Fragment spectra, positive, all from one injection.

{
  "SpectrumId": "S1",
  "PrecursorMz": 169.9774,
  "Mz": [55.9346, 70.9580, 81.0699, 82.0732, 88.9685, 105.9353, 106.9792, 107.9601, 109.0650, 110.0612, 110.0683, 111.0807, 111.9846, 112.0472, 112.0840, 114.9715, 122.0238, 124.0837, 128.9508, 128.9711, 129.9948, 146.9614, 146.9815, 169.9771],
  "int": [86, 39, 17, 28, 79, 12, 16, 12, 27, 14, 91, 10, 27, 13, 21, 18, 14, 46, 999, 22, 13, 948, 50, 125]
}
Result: Likely inorganic or metal-containing ion. RT 4.9 min.

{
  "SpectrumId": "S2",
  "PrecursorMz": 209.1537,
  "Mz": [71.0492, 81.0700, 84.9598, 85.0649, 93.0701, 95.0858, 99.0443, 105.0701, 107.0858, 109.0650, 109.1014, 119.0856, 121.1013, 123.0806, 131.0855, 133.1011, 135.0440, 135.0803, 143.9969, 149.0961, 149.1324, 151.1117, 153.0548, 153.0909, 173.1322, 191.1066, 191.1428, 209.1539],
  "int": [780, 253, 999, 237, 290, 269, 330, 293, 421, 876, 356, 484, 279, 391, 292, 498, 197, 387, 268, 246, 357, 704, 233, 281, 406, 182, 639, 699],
  "ann": ["C4H7O+", "C6H9+", "", "C5H9O+", "C7H9+", "C7H11+", "C5H7O2+", "C8H9+", "C8H11+", "C7H9O+", "C8H13+", "C9H11+ (C4H10O2 lost)", "C9H13+ (C4H8O2 lost)", "C8H11O+ (C5H10O lost)", "C10H11+ (C3H10O2 lost)", "C10H13+ (C3H8O2 lost)", "", "C9H11O+ (C4H10O lost)", "", "C10H13O+ (C3H8O lost)", "C11H17+ (C2H4O2 lost)", "C10H15O+ (C3H6O lost)", "", "C9H13O2+ (C4H8 lost)", "C13H17+ (2 H2O lost)", "", "C13H19O+ (H2O lost)", "C13H21O2+ precursor"]
}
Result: C13H21O2+; most likely C13H20O2 as [M+H]+. No structure assigned. RT 4.9 min.
Candidates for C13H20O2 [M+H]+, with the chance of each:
CC(=O)C=CC12OC1(C)CCCC2(C)C: 0.16
hydroxy-beta-ionone, CC(=O)C=CC1=C(C)CC(O)CC1(C)C: 0.07
6,10,10-trimethyl-5-oxatricyclo[7.2.0.04,6]undecan-2-one, CC1(C)CC2C(=O)CC3OC3(C)CCC21: 0.03
other: 0.74

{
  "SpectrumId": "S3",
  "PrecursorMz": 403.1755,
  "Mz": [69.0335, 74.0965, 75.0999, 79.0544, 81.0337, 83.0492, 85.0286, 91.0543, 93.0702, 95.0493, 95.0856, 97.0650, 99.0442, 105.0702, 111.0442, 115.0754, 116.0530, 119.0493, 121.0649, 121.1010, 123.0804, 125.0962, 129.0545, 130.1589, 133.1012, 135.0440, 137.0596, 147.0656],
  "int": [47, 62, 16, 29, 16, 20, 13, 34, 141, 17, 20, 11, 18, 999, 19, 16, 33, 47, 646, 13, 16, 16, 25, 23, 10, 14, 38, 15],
  "ann": ["C4H5O+", "", "", "", "", "", "", "", "C7H9+", "", "", "", "", "C8H9+", "", "", "", "C8H7O+", "C8H9O+", "", "", "", "", "", "", "", "", ""]
}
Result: C22H27O7+; most likely C22H26O7 as [M+H]+. No structure assigned. RT 4.9 min.

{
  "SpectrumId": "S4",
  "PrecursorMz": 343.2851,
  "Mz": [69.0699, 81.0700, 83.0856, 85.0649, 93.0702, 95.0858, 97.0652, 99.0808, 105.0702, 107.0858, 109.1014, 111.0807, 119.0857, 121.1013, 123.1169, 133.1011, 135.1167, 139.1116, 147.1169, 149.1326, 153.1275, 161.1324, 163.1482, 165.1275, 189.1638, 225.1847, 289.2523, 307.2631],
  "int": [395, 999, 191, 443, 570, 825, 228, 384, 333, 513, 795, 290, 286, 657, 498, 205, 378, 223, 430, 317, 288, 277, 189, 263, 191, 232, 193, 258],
  "ann": ["C5H9+", "C6H9+", "C6H11+", "C5H9O+", "C7H9+", "C7H11+", "C6H9O+", "C6H11O+", "C8H9+", "C8H11+", "C8H13+", "C7H11O+", "C9H11+", "C9H13+", "C9H15+", "C10H13+", "C10H15+", "C9H15O+", "C11H15+", "C11H17+", "C10H17O+", "C12H17+", "C12H19+", "C11H17O+", "", "C14H25O2+", "C20H33O+ (3 H2O lost)", "C20H35O2+ (2 H2O lost)"]
}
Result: C20H39O4+; most likely C20H38O4 as [M+H]+. No structure assigned. RT 5.0 min.

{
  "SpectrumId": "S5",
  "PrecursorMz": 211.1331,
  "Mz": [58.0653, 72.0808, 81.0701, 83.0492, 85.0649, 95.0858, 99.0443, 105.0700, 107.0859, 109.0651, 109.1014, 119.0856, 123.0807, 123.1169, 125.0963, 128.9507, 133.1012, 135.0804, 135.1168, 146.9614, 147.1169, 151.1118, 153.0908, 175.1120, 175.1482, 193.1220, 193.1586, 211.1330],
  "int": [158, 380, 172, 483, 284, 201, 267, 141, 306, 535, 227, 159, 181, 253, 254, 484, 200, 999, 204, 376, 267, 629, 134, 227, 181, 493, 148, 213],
  "ann": ["", "", "C6H9+", "C5H7O+", "C5H9O+", "C7H11+", "C5H7O2+", "C8H9+", "C8H11+", "C7H9O+", "C8H13+", "C9H11+ (C3H8O3 lost)", "C8H11O+ (C4H8O2 lost)", "C9H15+ (C3H4O3 lost)", "C8H13O+ (C4H6O2 lost)", "", "C10H13+ (C2H6O3 lost)", "C9H11O+ (C3H8O2 lost)", "C10H15+ (C2H4O3 lost)", "", "C11H15+ (CH2O2 + H2O lost)", "C10H15O+ (C2H4O2 lost)", "C9H13O2+ (C3H6O lost)", "C12H15O+ (2 H2O lost)", "", "C12H17O2+ (H2O lost)", "", "C12H19O3+ precursor"]
}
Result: C12H19O3+; most likely C12H18O3 as [M+H]+. No structure assigned. RT 5.1 min.

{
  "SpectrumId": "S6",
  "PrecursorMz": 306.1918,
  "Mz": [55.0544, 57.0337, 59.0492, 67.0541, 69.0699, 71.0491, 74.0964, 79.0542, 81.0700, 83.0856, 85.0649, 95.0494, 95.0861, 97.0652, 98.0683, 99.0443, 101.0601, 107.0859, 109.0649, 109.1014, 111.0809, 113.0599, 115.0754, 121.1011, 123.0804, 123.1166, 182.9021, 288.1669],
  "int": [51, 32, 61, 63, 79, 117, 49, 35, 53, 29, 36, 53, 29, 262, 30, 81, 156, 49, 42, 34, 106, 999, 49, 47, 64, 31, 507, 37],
  "ann": ["C4H7+", "", "C3H7O+", "C5H7+", "C5H9+", "C4H7O+", "", "", "C6H9+", "", "", "C6H7O+", "", "C6H9O+", "", "C5H7O2+", "C5H9O2+", "C8H11+", "C7H9O+", "", "C7H11O+", "C6H9O2+", "C6H11O2+", "C9H13+", "C8H11O+", "", "", ""]
}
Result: C14H28NO6+; most likely C14H24O6 as [M+NH4]+. No structure assigned. RT 5.1 min.

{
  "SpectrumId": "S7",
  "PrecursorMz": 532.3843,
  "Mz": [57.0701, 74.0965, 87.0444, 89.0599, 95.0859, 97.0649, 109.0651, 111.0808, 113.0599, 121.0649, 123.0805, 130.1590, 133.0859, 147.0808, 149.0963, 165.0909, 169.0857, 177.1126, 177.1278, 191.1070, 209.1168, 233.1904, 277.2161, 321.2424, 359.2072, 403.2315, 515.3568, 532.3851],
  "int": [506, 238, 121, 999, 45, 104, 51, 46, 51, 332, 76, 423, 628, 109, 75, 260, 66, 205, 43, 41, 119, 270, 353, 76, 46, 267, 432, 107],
  "ann": ["C4H9+", "", "C4H7O2+", "", "C7H11+", "C6H9O+", "C7H9O+", "C7H11O+", "C6H9O2+", "C8H9O+", "C8H11O+", "", "", "C10H11O+", "C10H13O+", "C10H13O2+", "C9H13O3+", "", "C12H17O+", "C12H15O2+", "C12H17O3+", "C16H25O+", "C18H29O2+", "", "C18H31O7+", "C20H35O8+", "C28H51O8+ (NH3 lost)", "C28H54NO8+ precursor"]
}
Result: Tentative composition C28H54NO8+. RT 5.1 min.

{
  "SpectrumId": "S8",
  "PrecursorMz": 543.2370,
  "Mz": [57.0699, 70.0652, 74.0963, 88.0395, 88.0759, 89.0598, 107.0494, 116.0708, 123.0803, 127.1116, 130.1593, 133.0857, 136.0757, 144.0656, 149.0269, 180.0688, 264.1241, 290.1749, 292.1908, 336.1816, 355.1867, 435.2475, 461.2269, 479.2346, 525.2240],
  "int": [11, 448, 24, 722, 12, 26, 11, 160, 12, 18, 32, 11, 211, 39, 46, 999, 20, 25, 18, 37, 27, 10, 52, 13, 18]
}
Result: Small ions: 116.0708 C5H10NO2+, 88.0395 C3H6NO2+, 70.0652 C4H8N+. Candidate ion formulas, none certain: C25H39N2O9S+ 0.26. RT 5.1 min.

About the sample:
Study organism: Cyanobacteria
MS platform: Q Exactive
Study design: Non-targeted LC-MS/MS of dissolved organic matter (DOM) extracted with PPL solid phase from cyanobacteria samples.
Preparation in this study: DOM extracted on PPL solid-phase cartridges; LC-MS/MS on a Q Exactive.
Extract: PPL solid phase extraction
Material: dissolved organic matter PPL extract
Data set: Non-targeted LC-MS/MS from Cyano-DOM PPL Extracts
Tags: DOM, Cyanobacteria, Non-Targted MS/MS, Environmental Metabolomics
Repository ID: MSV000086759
